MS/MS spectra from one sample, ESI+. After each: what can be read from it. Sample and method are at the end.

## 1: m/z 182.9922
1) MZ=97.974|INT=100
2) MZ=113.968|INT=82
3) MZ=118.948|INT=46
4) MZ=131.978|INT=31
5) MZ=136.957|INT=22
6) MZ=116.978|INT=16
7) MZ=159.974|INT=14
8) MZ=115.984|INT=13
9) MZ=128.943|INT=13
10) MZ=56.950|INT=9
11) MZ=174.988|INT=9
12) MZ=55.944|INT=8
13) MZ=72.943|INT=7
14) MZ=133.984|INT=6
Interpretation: Likely inorganic or metal-containing ion. RT = 0.1 min

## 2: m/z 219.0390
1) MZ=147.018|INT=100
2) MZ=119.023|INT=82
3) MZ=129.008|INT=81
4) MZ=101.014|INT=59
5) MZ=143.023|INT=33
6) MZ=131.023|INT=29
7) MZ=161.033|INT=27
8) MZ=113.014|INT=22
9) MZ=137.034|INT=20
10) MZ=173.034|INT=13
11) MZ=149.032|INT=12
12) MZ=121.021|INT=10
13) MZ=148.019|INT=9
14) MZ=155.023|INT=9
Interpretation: Losses from the precursor: CH2O2 to 173.034. RT = 0.3 min

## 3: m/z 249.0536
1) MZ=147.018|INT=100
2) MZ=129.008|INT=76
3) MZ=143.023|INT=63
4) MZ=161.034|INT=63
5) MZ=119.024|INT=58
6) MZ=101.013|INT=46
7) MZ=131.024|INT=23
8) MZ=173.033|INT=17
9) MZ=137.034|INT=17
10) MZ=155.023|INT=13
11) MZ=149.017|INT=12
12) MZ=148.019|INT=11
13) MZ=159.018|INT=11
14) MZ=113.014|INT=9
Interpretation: Probably not a sample metabolite as such: calcium adduct ion, CaC11H14N2Cl+. RT = 0.3 min

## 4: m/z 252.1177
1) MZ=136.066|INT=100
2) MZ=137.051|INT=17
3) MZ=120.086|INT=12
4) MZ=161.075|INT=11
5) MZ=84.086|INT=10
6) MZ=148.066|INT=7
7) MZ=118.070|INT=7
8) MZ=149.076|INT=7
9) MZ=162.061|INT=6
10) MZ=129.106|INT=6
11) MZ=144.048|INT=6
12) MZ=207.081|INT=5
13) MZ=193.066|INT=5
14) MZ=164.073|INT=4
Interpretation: Candidate ion formulas, none certain: C12H18N3OS+ (score 0.16, explains 47%). RT = 0.8 min

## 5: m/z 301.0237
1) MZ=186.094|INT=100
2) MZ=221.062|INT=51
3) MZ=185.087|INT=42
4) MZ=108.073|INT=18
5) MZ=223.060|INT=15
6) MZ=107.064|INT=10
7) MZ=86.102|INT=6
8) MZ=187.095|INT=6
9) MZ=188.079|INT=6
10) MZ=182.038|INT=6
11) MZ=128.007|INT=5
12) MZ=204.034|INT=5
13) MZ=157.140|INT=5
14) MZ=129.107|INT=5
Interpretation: Candidate ion formulas, none certain: C12H14ClN2OS2+ (score 0.43, explains 54%). RT = 1.7 min

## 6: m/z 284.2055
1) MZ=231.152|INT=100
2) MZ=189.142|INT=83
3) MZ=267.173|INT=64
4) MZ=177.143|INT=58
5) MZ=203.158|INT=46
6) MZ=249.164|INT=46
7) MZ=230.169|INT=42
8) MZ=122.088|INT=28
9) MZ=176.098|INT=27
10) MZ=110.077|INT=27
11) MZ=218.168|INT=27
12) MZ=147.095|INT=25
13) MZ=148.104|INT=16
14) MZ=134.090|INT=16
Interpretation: Not annotated. RT = 2.5 min

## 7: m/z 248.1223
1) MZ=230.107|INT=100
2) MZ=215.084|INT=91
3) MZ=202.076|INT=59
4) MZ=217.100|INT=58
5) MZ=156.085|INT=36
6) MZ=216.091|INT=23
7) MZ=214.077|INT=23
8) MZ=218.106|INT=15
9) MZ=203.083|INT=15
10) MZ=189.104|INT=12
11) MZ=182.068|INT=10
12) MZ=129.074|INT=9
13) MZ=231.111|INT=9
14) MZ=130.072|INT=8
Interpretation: Likely metal adduct ion. RT = 2.7 min

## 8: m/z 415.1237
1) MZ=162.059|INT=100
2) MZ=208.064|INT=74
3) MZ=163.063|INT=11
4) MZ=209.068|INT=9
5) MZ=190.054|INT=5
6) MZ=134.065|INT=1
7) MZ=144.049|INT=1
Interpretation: The ion at 208.064 would be the monomer if this is a proton-bound dimer. Candidate ion formulas, none certain: C14H27N2O8S2+ (score 0.11, explains 100%). RT = 2.8 min

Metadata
Source: Mus musculus
Instrument: impact
Method: LC-MS C18 positive ESI, maXis Impact
Infection phase: post
Treatment: Trypanosoma cruzi infection (CL+Luc)
Extract: 50% methanol
Time: day 24 post-infection
Material: feces
Health: Chagas disease (infected)
Latitude and longitude as deposited: 32.84 N, 117.26 W
